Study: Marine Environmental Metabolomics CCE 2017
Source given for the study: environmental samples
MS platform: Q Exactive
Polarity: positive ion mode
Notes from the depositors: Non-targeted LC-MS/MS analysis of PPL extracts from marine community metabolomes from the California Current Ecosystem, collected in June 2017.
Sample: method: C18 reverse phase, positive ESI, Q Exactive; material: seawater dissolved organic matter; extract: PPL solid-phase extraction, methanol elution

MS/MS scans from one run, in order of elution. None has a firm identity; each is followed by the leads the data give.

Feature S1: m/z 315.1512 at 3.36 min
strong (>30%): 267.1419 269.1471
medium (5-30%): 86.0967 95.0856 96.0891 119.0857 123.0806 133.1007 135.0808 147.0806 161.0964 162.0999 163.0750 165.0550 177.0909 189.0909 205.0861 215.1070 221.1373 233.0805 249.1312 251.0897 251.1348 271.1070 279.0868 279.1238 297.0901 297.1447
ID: Fragments with one fitting formula: 135.0808 C9H11O+, 123.0806 C8H11O+, 119.0857 C9H11+, 95.0856 C7H11+, 86.0967 C5H12N+. Formula: undetermined. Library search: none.

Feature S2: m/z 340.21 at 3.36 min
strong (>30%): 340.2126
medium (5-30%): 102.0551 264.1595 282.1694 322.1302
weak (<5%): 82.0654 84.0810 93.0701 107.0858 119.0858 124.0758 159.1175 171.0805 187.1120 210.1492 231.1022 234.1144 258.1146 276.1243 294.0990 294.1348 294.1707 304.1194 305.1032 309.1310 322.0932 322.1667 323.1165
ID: Fragments with one fitting formula: 159.1175 C12H15+, 124.0758 C7H10NO+, 119.0858 C9H11+, 107.0858 C8H11+, 102.0551 C4H8NO2+, 93.0701 C7H9+, 84.0810 C5H10N+, 82.0654 C5H8N+. Formula: undetermined. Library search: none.

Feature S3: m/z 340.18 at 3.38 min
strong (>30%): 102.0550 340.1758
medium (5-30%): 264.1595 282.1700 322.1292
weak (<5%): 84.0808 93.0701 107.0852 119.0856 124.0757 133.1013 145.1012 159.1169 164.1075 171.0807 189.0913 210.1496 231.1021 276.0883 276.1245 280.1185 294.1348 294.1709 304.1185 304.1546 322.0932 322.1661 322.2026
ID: Probably not a sample metabolite as such: calcium adduct ion, CaC16H30NO4+. Estimated probability 0.59.
